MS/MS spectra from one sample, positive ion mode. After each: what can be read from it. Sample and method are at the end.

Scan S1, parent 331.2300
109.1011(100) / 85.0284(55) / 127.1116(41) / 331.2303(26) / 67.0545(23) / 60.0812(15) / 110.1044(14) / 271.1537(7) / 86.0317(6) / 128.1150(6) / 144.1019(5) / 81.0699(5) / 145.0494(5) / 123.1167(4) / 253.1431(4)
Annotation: A weak lead: CAR 10:1;O, C17H31NO5, [M+H]+. What was isolated is the M+1 isotope of that ion. (p = 0.59). Observed at 3.4 min.

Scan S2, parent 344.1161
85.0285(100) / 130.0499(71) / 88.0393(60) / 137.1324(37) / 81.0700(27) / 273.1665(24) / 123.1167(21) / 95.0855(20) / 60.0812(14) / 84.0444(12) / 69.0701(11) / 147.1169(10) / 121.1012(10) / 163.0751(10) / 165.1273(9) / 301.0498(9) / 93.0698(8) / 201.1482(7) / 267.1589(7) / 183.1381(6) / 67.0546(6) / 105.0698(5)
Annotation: Best ion formula, uncertain: C15H22NO6S+. This ion alone may not settle the call. (p = 0.57). Observed at 3.4 min.
Annotated peaks: 60.0812 = C3H10N+ | 67.0546 = C5H7+ | 69.0701 = C5H9+ | 81.0700 = C6H9+ | 84.0444 = C4H6NO+ | 85.0285 = C4H5O2+ | 88.0393 = C3H6NO2+ | 93.0698 = C7H9+ | 95.0855 = C7H11+ | 105.0698 = C8H9+ | 121.1012 = C9H13+ | 123.1167 = C9H15+ | 130.0499 = C5H8NO3+ | 137.1324 = C10H17+ | 147.1169 = C11H15+ | 163.0751 = C10H11O2+ | 165.1273 = C11H17O+ | 183.1381 = C11H19O2+

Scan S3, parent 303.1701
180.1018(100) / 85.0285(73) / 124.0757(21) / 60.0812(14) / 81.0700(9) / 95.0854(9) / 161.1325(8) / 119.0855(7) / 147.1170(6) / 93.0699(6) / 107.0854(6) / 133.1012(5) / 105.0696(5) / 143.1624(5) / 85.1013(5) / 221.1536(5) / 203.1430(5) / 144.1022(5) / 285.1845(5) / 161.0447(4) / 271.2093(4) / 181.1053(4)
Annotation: Best ion formula, uncertain: C17H23N2O3+. This spectrum alone may not be enough to confirm it. (p = 0.73). Observed at 3.5 min.
Candidates for C17H22N2O3 [M+H]+, with the chance of each: CCC1=C(C)C(=O)NC1=Cc1[nH]c(C)c(CCC(=O)O)c1C, p=9% | C=CC1=C(C)C(Cc2[nH]cc(CCC(=O)OC)c2C)NC1=O, p=3% | none of these, p=88%
Annotated peaks: 60.0812 = C3H10N+ | 81.0700 = C6H9+ | 85.0285 = C4H5O2+ | 85.1013 = C6H13+ | 93.0699 = C7H9+ | 95.0854 = C7H11+ | 105.0696 = C8H9+ | 107.0854 = C8H11+ | 119.0855 = C9H11+ | 124.0757 = C7H10NO+ | 133.1012 = C10H13+ | 144.1022 = C7H14NO2+ | 147.1170 = C11H15+ | 161.1325 = C12H17+ | 180.1018 = C10H14NO2+ | 203.1430 = C14H19O+ | 221.1536 = C14H21O2+ loss of C3H2N2O

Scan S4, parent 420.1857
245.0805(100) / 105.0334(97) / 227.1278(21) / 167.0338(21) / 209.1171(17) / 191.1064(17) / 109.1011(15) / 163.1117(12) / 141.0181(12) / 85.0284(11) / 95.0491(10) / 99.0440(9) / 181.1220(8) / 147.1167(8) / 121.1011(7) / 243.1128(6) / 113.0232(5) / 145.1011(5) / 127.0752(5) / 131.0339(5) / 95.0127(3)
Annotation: Likely formula C18H26O10 ([M+NH4]+, ion C18H30NO10+). A better scan would help confirm this. (p = 0.86). Observed at 3.5 min.
Annotated peaks: 85.0284 = C4H5O2+ | 95.0491 = C6H7O+ | 99.0440 = C5H7O2+ | 105.0334 = C7H5O+ | 109.1011 = C8H13+ | 113.0232 = C5H5O3+ | 121.1011 = C9H13+ | 127.0752 = C7H11O2+ | 131.0339 = C5H7O4+ | 141.0181 = C6H5O4+ | 145.1011 = C11H13+ | 147.1167 = C11H15+ | 163.1117 = C11H15O+ | 167.0338 = C8H7O4+ | 181.1220 = C11H17O2+ | 191.1064 = C12H15O2+ | 209.1171 = C12H17O3+ | 227.1278 = C12H19O4+

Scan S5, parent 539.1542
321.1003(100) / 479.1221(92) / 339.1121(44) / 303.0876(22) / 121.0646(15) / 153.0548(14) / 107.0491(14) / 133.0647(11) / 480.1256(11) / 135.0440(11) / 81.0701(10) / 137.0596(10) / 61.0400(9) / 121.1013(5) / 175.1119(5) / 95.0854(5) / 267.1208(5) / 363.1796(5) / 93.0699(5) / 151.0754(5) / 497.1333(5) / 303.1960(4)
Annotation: By mass alone: 153.0548 C8H9O3+, 121.1013 C9H13+, 107.0491 C7H7O+, 95.0854 C7H11+, 81.0701 C6H9+. No formula scored well. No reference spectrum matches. Observed at 3.5 min.

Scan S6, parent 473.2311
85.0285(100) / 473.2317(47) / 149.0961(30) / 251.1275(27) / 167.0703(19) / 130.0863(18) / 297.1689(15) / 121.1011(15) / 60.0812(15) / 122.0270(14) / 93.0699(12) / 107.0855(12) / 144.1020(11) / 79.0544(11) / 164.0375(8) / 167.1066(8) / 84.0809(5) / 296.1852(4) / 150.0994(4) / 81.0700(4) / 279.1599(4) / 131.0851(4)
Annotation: Best ion formula, uncertain: C22H37N2O7S+. (p = 0.78). Observed at 3.5 min.
Candidates for C22H36N2O7S [M+H]+, with the chance of each: CCC=CCC=CC(CC(=O)OC(CC(=O)[O-])C[N+](C)(C)C)SCC(NC(C)=O)C(=O)O (in silico), p=13% | none of these, p=87%
Annotated peaks: 60.0812 = C3H10N+ | 79.0544 = C6H7+ | 84.0809 = C5H10N+ | 85.0285 = C4H5O2+ | 93.0699 = C7H9+ | 107.0855 = C8H11+ | 121.1011 = C9H13+ | 122.0270 = C3H8NO2S+ | 130.0863 = C6H12NO2+ | 144.1020 = C7H14NO2+ | 149.0961 = C10H13O+ | 164.0375 = C5H10NO3S+ | 167.0703 = C9H11O3+ | 167.1066 = C10H15O2+ | 251.1275 = C14H19O4+ | 296.1852 = C16H26NO4+ | 297.1689 = C16H25O5+ | 473.2317 = C22H37N2O7S+ precursor

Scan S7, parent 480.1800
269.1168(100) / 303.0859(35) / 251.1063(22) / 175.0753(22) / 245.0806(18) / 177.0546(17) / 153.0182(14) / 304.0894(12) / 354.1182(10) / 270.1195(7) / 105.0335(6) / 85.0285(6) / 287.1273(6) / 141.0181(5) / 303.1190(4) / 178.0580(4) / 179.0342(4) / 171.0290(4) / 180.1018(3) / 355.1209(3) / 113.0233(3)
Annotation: By mass alone: 85.0285 C4H5O2+. Tentative formulas, best first: C18H30N3O12+ 0.08. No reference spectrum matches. Observed at 3.5 min.

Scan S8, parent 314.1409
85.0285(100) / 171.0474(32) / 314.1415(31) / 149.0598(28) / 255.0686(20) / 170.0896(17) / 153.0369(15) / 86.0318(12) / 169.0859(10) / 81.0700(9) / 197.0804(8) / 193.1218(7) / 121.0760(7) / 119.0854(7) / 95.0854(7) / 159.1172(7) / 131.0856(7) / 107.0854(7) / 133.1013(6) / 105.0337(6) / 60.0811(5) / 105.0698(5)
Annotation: Best ion formula, uncertain: C15H24NO4S+. A better scan would help confirm this. (p = 0.72). Observed at 3.5 min.
Annotated peaks: 60.0811 = C3H10N+ | 81.0700 = C6H9+ | 85.0285 = C4H5O2+ | 95.0854 = C7H11+ | 105.0337 = C7H5O+ | 105.0698 = C8H9+ | 107.0854 = C8H11+ | 119.0854 = C9H11+ | 131.0856 = C10H11+ | 133.1013 = C10H13+ | 149.0598 = C9H9O2+ | 153.0369 = C8H9OS+ | 159.1172 = C12H15+ | 169.0859 = C9H13O3+ | 171.0474 = C8H11O2S+ | 193.1218 = C12H17O2+ | 197.0804 = C10H13O4+ | 255.0686 = C12H15O4S+ loss of C3H9N | 314.1415 = C15H24NO4S+ precursor

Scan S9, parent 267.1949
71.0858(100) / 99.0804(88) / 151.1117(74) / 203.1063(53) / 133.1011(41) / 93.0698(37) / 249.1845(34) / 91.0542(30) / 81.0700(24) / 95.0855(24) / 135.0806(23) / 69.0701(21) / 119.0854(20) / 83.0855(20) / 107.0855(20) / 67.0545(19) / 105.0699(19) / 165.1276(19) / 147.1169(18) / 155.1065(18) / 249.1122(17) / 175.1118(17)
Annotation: A weak lead: FA 16:3;O, C16H26O3, [M+H]+. (p = 0.51). Observed at 3.5 min.
Annotated peaks: 67.0545 = C5H7+ | 69.0701 = C5H9+ | 71.0858 = C5H11+ | 81.0700 = C6H9+ | 83.0855 = C6H11+ | 91.0542 = C7H7+ | 93.0698 = C7H9+ | 95.0855 = C7H11+ | 99.0804 = C6H11O+ | 105.0699 = C8H9+ | 107.0855 = C8H11+ | 119.0854 = C9H11+ | 133.1011 = C10H13+ | 135.0806 = C9H11O+ | 147.1169 = C11H15+ | 151.1117 = C10H15O+ | 155.1065 = C9H15O2+ | 165.1276 = C11H17O+ | 249.1845 = C16H25O2+ loss of H2O

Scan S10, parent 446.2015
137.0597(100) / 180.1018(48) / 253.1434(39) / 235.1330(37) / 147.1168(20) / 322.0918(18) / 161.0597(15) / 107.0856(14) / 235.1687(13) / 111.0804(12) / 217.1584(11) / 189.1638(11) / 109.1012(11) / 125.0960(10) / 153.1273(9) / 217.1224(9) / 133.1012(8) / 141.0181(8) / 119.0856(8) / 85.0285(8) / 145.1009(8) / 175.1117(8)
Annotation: Best ion formula, uncertain: C20H32NO10+. (p = 0.81). Observed at 3.5 min.
Annotated peaks: 85.0285 = C4H5O2+ | 107.0856 = C8H11+ | 109.1012 = C8H13+ | 111.0804 = C7H11O+ | 119.0856 = C9H11+ | 125.0960 = C8H13O+ | 133.1012 = C10H13+ | 137.0597 = C8H9O2+ | 141.0181 = C6H5O4+ | 145.1009 = C11H13+ | 147.1168 = C11H15+ | 153.1273 = C10H17O+ | 161.0597 = C10H9O2+ | 175.1117 = C12H15O+ | 180.1018 = C10H14NO2+ | 189.1638 = C14H21+ | 217.1224 = C14H17O2+ | 217.1584 = C15H21O+ | 235.1330 = C14H19O3+ | 235.1687 = C15H23O2+ | 253.1434 = C14H21O4+

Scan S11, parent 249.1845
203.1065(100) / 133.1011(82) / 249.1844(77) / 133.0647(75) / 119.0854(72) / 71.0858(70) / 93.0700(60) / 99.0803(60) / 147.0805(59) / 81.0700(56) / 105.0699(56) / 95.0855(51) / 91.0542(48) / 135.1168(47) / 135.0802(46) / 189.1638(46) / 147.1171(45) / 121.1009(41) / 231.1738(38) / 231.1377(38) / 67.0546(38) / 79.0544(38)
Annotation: Composition C16H25O2+; not identified further. (p = 1.00). Observed at 3.5 min.
Annotated peaks: 67.0546 = C5H7+ | 71.0858 = C5H11+ | 79.0544 = C6H7+ | 81.0700 = C6H9+ | 91.0542 = C7H7+ | 93.0700 = C7H9+ | 95.0855 = C7H11+ | 99.0803 = C6H11O+ | 105.0699 = C8H9+ | 119.0854 = C9H11+ | 121.1009 = C9H13+ | 133.0647 = C9H9O+ | 133.1011 = C10H13+ | 135.0802 = C9H11O+ | 135.1168 = C10H15+ | 147.0805 = C10H11O+ | 147.1171 = C11H15+ | 189.1638 = C14H21+ loss of C2H4O2 | 231.1738 = C16H23O+ loss of H2O | 249.1844 = C16H25O2+ precursor

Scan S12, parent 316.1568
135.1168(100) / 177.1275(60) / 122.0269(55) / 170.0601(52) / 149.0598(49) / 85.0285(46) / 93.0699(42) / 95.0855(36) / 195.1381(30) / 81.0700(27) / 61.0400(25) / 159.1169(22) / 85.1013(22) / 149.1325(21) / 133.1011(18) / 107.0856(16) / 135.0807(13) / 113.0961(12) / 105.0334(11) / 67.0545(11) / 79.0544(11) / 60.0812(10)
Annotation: Tentative formulas, best first: C15H26NO4S+ 0.77. If right, neutral C15H25NO4S, [M+H]+. Assuming C15H26NO4S+: peaks explained: 195.1381 C12H19O2+, 177.1275 C12H17O+, 170.0601 C11H8NO+, 159.1169 C12H15+, 149.1325 C11H17+, 149.0598 C9H9O2+, 135.1168 C10H15+, 135.0807 C9H11O+, 133.1011 C10H13+, 122.0269 C3H8NO2S+, 113.0961 C7H13O+, 107.0856 C8H11+, 105.0334 C7H5O+, 95.0855 C7H11+, 93.0699 C7H9+, 85.1013 C6H13+, 85.0285 C4H5O2+, 81.0700 C6H9+, 79.0544 C6H7+, 67.0545 C5H7+, 60.0812 C3H10N+. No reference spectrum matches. Observed at 3.5 min.

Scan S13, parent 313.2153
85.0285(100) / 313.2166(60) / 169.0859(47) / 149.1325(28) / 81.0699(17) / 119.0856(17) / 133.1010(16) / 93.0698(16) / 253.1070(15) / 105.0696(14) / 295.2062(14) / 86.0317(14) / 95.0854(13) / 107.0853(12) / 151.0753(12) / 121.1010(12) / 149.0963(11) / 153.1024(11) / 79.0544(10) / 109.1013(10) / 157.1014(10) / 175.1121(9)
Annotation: Best ion formula, uncertain: C21H29O2+. (p = 0.86). Observed at 3.5 min.
Annotated peaks: 79.0544 = C6H7+ | 81.0699 = C6H9+ | 85.0285 = C4H5O2+ | 93.0698 = C7H9+ | 95.0854 = C7H11+ | 105.0696 = C8H9+ | 107.0853 = C8H11+ | 109.1013 = C8H13+ | 119.0856 = C9H11+ | 121.1010 = C9H13+ | 133.1010 = C10H13+ | 149.0963 = C10H13O+ | 149.1325 = C11H17+ | 151.0753 = C9H11O2+ | 157.1014 = C12H13+ | 175.1121 = C12H15O+ | 295.2062 = C21H27O+ loss of H2O | 313.2166 = C21H29O2+ precursor

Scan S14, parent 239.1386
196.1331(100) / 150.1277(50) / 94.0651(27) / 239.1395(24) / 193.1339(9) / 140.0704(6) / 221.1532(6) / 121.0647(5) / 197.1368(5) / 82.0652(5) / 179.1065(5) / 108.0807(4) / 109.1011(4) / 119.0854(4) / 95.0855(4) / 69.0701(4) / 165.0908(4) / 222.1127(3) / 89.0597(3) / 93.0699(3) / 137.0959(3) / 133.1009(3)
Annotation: Best ion formula, uncertain: C12H19N2O3+. This spectrum alone may not be enough to confirm it. (p = 0.59). Observed at 3.6 min.
Annotated peaks: 82.0652 = C5H8N+ | 94.0651 = C6H8N+ | 95.0855 = C7H11+ | 108.0807 = C7H10N+ | 109.1011 = C8H13+ | 119.0854 = C9H11+ | 121.0647 = C8H9O+ | 140.0704 = C7H10NO2+ loss of C5H9NO | 150.1277 = C10H16N+ loss of C2H3NO3 | 179.1065 = C11H15O2+ loss of CH4N2O | 193.1339 = C11H17N2O+ loss of CH2O2 | 196.1331 = C11H18NO2+ loss of HNCO | 239.1395 = C12H19N2O3+ precursor

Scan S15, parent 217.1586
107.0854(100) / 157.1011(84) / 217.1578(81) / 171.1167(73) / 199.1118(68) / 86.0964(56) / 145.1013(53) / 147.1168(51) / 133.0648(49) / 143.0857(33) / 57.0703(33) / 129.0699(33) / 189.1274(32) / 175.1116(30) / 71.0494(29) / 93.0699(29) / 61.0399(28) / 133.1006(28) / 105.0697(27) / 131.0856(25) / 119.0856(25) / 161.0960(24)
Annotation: Precursor loses C2H4 to 189.1274, C3H6 to 175.1116, C2H6O to 171.1167, C4H8 to 161.0960. By mass alone: 171.1167 C13H15+, 157.1011 C12H13+, 147.1168 C11H15+, 145.1013 C11H13+, 143.0857 C11H11+, 133.1006 C10H13+, 131.0856 C10H11+, 129.0699 C10H9+, 119.0856 C9H11+, 107.0854 C8H11+, 105.0697 C8H9+, 93.0699 C7H9+, 71.0494 C4H7O+, 57.0703 C4H9+. No formula scored well. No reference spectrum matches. Observed at 3.6 min.

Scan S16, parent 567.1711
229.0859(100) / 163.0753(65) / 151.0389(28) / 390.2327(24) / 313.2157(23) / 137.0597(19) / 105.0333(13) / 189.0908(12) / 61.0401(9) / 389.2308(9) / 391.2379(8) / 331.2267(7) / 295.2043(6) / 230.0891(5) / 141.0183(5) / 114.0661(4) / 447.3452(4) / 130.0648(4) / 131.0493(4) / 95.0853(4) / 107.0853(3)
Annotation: Best ion formula, uncertain: C26H31O14+. (p = 0.70). Observed at 3.6 min.
Annotated peaks: 105.0333 = C7H5O+ | 137.0597 = C8H9O2+ | 141.0183 = C6H5O4+ | 151.0389 = C8H7O3+ | 163.0753 = C10H11O2+ | 189.0908 = C12H13O2+ | 229.0859 = C14H13O3+ | 295.2043 = C21H27O+

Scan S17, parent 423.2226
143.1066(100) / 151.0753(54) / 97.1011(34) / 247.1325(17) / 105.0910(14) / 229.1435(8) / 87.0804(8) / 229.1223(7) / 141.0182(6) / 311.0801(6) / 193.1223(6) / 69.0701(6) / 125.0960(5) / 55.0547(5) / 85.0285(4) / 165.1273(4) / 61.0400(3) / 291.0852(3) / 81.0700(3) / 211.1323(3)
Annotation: By mass alone: 143.1066 C8H15O2+, 125.0960 C8H13O+, 105.0910 C5H13O2+, 97.1011 C7H13+, 87.0804 C5H11O+, 69.0701 C5H9+, 55.0547 C4H7+. No formula scored well. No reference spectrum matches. Observed at 3.6 min.

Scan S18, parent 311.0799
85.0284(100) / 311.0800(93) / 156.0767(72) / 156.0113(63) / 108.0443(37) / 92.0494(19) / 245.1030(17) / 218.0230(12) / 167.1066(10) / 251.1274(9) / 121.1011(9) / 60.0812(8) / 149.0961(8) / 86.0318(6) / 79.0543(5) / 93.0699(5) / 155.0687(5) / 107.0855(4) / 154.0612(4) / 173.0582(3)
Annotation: [M+H]+ of C12H14N4O4S; best candidate, uncertain: Sulfadimethoxine, COc1cc(NS(=O)(=O)c2ccc(N)cc2)nc(OC)n1. Likely class: Benzene and substituted derivatives. (p = 0.59). Observed at 3.6 min.
Candidates for C12H14N4O4S [M+H]+, with the chance of each: Sulfadimethoxine, COc1cc(NS(=O)(=O)c2ccc(N)cc2)nc(OC)n1, p=59% | sulphamoprine, COc1cc(OC)nc(NS(=O)(=O)c2ccc(N)cc2)n1, p=15% | Sulfadoxine, COc1ncnc(NS(=O)(=O)c2ccc(N)cc2)c1OC, p=10% | none of these, p=16%
Annotated peaks: 60.0812 = C3H10N+ | 79.0543 = C6H7+ | 85.0284 = C4H5O2+ | 92.0494 = C6H6N+ | 93.0699 = C7H9+ | 108.0443 = C6H6NO+ | 121.1011 = C9H13+ | 149.0961 = C10H13O+ | 156.0113 = C6H6NO2S+ | 156.0767 = C6H10N3O2+ | 167.1066 = C10H15O2+ | 218.0230 = C6H8N3O4S+ loss of C6H7N | 245.1030 = C12H13N4O2+ loss of H2O2S | 311.0800 = C12H15N4O4S+ precursor

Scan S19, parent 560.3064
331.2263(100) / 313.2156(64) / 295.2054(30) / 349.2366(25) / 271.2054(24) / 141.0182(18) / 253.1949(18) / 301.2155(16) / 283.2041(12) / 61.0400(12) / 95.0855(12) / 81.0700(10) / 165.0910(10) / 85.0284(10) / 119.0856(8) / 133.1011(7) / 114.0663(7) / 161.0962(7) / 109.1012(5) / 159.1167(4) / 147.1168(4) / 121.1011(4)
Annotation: Likely formula C27H42O11 ([M+NH4]+, ion C27H46NO11+). Likely class: Steroids and steroid derivatives. (p = 0.89). Observed at 3.6 min.
Candidates for C27H42O11 [M+NH4]+, with the chance of each: CC12CCC(OC3OC(C(=O)O)C(O)C(O)C3O)CC1CCC1C2C(O)CC2(C)C1CCC2(O)C(=O)CO, p=12% | Cortolone-3-glucuronide, CC12CC(OC3OC(C(=O)O)C(O)C(O)C3O)CCC1CCC1C2C(=O)CC2(C)C1CCC2(O)C(O)CO, p=9% | none of these, p=79%
Annotated peaks: 81.0700 = C6H9+ | 85.0284 = C4H5O2+ | 95.0855 = C7H11+ | 109.1012 = C8H13+ | 119.0856 = C9H11+ | 121.1011 = C9H13+ | 133.1011 = C10H13+ | 141.0182 = C6H5O4+ | 147.1168 = C11H15+ | 159.1167 = C12H15+ | 161.0962 = C11H13O+ | 165.0910 = C10H13O2+ | 253.1949 = C19H25+ | 271.2054 = C19H27O+ | 295.2054 = C21H27O+ | 301.2155 = C20H29O2+ | 331.2263 = C21H31O3+ | 349.2366 = C21H33O4+

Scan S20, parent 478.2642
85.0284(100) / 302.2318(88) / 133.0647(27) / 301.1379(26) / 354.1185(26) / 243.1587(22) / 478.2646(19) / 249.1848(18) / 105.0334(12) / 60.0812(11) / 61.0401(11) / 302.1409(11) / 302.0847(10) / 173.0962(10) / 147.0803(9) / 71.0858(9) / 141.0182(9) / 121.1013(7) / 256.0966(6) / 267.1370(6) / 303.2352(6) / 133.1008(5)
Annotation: Best ion formula, uncertain: C22H40NO10+. A better scan would help confirm this. (p = 0.76). Observed at 3.6 min.
Annotated peaks: 71.0858 = C5H11+ | 85.0284 = C4H5O2+ | 105.0334 = C7H5O+ | 121.1013 = C9H13+ | 133.0647 = C9H9O+ | 133.1008 = C10H13+ | 141.0182 = C6H5O4+ | 147.0803 = C10H11O+ | 173.0962 = C12H13O+ | 243.1587 = C13H23O4+ | 249.1848 = C16H25O2+ | 256.0966 = C15H14NO3+ | 302.2318 = C16H32NO4+ | 478.2646 = C22H40NO10+ precursor

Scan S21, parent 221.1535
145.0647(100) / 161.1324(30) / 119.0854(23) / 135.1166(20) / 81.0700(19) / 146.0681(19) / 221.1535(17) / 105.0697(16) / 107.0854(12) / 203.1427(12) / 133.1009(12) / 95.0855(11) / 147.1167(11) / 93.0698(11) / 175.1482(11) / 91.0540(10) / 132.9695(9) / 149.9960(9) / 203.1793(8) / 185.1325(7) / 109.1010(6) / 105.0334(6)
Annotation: Likely formula C14H20O2 ([M+H]+, ion C14H21O2+). (p = 0.86). Observed at 3.6 min.
Annotated peaks: 81.0700 = C6H9+ | 91.0540 = C7H7+ | 93.0698 = C7H9+ | 95.0855 = C7H11+ | 105.0334 = C7H5O+ | 105.0697 = C8H9+ | 107.0854 = C8H11+ | 109.1010 = C8H13+ | 119.0854 = C9H11+ | 133.1009 = C10H13+ loss of C4H8O2 | 135.1166 = C10H15+ loss of C4H6O2 | 147.1167 = C11H15+ loss of C3H6O2 | 161.1324 = C12H17+ loss of C2H4O2 | 175.1482 = C13H19+ loss of CH2O2 | 185.1325 = C14H17+ loss of 2 H2O | 203.1427 = C14H19O+ loss of H2O | 221.1535 = C14H21O2+ precursor

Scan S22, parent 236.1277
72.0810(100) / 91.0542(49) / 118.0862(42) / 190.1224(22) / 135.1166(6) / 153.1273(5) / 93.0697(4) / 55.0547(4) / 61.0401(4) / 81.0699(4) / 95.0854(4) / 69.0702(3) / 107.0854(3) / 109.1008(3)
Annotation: [M+H]+ of C13H17NO3, probably phenylacetylvaline, CC(C)C(NC(=O)Cc1ccccc1)C(=O)O. Likely class: Carboxylic acids and derivatives. (p = 0.71). Observed at 3.6 min.
Candidates for C13H17NO3 [M+H]+, with the chance of each: phenylacetylvaline, CC(C)C(NC(=O)Cc1ccccc1)C(=O)O, p=71% | none of these, p=29%
Annotated peaks: 72.0810 = C4H10N+ valine immonium | 91.0542 = C7H7+ benzyl/tropylium | 93.0697 = C7H9+ (piece *Cc1ccccc1) | 118.0862 = C5H12NO2+ (piece *NC(C(=O)O)C(C)C) | 135.1166 = C10H15+ | 153.1273 = C10H17O+ loss of C3HNO2 | 190.1224 = C12H16NO+ loss of CH2O2

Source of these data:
Organism or sample type: Homo sapiens
MS platform: Q Exactive
Preparation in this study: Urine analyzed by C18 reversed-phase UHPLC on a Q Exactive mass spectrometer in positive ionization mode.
Method: C18 RP-UHPLC positive mode, Q Exactive
Clinical group: healthy
Material: urine
Project: SEED Grants - - Urine
MassIVE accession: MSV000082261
